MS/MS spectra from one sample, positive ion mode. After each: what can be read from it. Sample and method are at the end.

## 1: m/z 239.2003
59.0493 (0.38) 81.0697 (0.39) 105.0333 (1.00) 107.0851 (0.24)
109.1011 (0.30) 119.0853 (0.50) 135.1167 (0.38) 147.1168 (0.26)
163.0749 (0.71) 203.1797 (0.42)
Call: Small ions: 59.0493 C3H7O+. Eluted at 9.8 min.

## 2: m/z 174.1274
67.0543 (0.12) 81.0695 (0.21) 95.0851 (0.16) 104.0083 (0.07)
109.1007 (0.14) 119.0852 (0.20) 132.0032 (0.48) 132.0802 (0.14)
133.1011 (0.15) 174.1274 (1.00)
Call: No annotation. Eluted at 9.8 min.

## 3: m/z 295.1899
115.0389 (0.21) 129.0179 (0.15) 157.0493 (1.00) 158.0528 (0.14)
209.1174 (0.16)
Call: No confident match or formula. Eluted at 9.8 min.

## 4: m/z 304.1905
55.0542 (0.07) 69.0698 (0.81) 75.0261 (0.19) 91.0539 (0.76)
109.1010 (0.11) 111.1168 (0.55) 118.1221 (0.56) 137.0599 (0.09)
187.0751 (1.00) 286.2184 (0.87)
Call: Small ions: 118.1221 C6H16NO+, 111.1168 C8H15+, 69.0698 C5H9+, 55.0542 C4H7+. Eluted at 9.8 min.

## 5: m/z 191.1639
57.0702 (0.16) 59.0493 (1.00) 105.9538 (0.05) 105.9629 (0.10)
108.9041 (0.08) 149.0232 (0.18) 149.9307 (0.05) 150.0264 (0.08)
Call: Small ions: 59.0493 C3H7O+, 57.0702 C4H9+. Eluted at 9.8 min.

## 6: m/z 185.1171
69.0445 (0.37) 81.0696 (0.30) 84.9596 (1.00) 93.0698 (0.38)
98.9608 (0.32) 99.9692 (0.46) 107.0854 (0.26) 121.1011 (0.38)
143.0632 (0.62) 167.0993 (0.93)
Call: No annotation. Eluted at 9.9 min.

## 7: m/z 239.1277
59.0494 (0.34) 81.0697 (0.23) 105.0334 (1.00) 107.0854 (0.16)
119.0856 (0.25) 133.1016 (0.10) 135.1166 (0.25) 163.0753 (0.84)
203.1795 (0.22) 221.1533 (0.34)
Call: Small ions: 59.0494 C3H7O+. Eluted at 9.9 min.

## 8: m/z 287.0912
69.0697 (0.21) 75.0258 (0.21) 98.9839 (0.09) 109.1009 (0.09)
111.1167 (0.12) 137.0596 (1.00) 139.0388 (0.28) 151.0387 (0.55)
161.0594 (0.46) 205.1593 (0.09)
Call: Small ions: 111.1167 C8H15+, 69.0697 C5H9+. Eluted at 9.9 min.

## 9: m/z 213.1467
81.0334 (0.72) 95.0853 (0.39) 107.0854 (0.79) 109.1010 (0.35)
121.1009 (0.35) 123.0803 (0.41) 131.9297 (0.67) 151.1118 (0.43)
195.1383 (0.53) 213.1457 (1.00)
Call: No annotation. Eluted at 9.9 min.

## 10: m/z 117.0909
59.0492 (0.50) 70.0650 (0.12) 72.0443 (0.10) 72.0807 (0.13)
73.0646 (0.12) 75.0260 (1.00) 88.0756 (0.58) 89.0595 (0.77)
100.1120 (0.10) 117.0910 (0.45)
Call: Possibly a dimer of the ion at 59.0492. Small ions: 89.0595 C4H9O2+, 88.0756 C4H10NO+, 72.0807 C4H10N+, 72.0443 C3H6NO+, 70.0650 C4H8N+, 59.0492 C3H7O+. Eluted at 9.9 min.

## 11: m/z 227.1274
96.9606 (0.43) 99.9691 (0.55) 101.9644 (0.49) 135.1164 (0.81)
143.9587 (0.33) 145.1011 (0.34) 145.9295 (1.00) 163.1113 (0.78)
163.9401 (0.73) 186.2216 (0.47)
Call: Not annotated. Eluted at 9.9 min.

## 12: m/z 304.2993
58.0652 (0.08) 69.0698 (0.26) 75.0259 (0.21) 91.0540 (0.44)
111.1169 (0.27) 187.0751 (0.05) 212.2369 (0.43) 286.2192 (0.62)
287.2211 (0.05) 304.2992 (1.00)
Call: Small ions: 111.1169 C8H15+, 69.0698 C5H9+, 58.0652 C3H8N+. Eluted at 9.9 min.

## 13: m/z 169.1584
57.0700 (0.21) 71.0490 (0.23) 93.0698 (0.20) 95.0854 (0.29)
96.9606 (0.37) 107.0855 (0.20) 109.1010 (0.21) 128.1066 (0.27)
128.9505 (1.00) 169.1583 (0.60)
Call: Small ions: 57.0700 C4H9+. Eluted at 10.0 min.

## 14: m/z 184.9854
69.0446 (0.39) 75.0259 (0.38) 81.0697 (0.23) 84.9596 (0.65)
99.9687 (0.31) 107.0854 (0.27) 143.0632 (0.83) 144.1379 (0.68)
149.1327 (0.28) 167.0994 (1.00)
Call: Unknown. Eluted at 10.0 min.

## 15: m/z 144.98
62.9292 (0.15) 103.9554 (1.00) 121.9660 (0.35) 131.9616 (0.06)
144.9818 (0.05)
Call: Reads as inorganic or metal-containing ion. Eluted at 10.0 min.

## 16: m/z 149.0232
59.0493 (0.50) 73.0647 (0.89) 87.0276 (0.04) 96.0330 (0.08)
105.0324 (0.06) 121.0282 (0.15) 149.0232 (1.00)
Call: No confident match or formula. Eluted at 10.0 min.

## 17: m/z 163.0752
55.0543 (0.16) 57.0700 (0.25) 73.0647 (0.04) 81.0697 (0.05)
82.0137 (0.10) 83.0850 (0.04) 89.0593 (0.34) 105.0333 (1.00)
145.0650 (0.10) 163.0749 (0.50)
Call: Small ions: 57.0700 C4H9+, 55.0543 C4H7+. Eluted at 10.0 min.

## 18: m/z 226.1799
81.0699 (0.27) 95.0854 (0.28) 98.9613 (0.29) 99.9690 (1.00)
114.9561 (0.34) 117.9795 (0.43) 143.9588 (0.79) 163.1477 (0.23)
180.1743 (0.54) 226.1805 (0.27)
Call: No annotation. Eluted at 10.0 min.

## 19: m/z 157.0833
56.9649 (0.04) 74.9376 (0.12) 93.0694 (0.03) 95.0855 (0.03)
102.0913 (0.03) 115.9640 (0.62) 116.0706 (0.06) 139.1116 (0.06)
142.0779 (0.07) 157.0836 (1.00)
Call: Small ions: 116.0706 C5H10NO2+. Eluted at 10.1 min.

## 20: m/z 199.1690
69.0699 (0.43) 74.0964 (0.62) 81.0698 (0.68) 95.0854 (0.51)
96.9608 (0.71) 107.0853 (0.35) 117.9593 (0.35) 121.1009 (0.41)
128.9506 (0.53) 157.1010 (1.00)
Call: Small ions: 69.0699 C5H9+. Eluted at 10.1 min.

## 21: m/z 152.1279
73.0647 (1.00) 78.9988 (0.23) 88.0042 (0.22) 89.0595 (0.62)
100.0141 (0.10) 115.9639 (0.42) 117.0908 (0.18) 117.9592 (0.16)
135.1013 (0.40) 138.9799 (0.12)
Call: Not annotated. Eluted at 10.1 min.

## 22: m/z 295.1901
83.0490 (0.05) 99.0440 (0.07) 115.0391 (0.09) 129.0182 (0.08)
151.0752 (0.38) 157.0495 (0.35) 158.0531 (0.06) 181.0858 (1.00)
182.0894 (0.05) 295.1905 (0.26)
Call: Not annotated. Eluted at 10.1 min.

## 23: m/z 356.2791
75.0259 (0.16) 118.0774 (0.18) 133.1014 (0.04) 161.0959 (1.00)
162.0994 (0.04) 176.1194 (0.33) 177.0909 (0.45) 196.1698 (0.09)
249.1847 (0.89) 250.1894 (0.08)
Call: No confident match or formula. Eluted at 10.1 min.

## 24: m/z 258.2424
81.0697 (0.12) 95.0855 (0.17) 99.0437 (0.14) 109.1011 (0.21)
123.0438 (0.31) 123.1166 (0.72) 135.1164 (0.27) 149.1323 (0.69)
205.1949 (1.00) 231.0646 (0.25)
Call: Unknown. Eluted at 10.1 min.

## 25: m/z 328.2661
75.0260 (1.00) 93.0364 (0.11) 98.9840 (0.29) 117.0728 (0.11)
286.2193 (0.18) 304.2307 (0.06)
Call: No confident match or formula. Eluted at 10.1 min.

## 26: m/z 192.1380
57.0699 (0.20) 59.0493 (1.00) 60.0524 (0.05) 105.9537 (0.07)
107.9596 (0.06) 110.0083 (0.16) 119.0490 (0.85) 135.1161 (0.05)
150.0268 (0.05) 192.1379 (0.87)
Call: Small ions: 59.0493 C3H7O+, 57.0699 C4H9+. Eluted at 10.2 min.

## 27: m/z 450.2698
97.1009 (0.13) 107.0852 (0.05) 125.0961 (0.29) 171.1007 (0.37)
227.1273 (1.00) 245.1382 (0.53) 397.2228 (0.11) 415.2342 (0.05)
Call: Small ions: 97.1009 C7H13+. Eluted at 10.2 min.

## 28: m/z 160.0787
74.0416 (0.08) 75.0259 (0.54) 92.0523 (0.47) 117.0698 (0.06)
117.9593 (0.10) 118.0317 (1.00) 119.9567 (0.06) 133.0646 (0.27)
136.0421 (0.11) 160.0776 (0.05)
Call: Not annotated. Eluted at 10.2 min.

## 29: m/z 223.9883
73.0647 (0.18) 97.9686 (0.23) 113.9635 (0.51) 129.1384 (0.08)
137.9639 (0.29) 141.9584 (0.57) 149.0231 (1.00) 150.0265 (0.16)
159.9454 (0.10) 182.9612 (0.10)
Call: Reads as inorganic or metal-containing ion. Eluted at 10.2 min.

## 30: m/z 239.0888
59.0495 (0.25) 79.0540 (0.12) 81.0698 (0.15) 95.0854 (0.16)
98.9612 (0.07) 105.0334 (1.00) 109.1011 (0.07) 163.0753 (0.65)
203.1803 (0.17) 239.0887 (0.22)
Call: Small ions: 59.0495 C3H7O+. Eluted at 10.2 min.

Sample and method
The study covers: Bacteria, Fungi
Instrument: Q Exactive Plus
Method: reverse phase LC-MS/MS, Q Exactive Plus
Extract: ethanol swab extract
Material: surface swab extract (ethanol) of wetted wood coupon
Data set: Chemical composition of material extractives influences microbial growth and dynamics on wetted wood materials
Keywords: metabolomics, built environment, wood
